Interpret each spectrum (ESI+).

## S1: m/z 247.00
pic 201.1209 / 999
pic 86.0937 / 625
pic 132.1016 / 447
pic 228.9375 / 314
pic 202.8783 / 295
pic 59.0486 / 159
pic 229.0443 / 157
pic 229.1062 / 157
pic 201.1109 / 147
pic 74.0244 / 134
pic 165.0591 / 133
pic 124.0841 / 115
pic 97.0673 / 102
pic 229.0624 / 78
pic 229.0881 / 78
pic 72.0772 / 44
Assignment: Likely inorganic or metal-containing ion. A better scan would help confirm this. Eluted at 230 s.

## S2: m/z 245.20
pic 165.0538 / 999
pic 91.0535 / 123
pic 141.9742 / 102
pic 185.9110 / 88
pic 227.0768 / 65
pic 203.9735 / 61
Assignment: Likely inorganic or metal-containing ion. A better scan would help confirm this. Eluted at 230 s.

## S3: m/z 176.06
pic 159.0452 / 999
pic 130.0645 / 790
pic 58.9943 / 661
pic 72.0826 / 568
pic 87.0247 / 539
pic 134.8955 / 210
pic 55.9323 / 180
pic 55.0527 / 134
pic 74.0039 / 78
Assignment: Likely inorganic or metal-containing ion. A better scan would help confirm this. Eluted at 231 s.

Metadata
Organism: Mus musculus
Mass spectrometer: ABI Sciex 5600 TripleTOF
Run details: material: serum; genotype: wild type; treatment: untreated control; chromatography: Reversed phase; ACQUITY UPLC BEH C18 (100 x 2.1mm,1.7um)
Data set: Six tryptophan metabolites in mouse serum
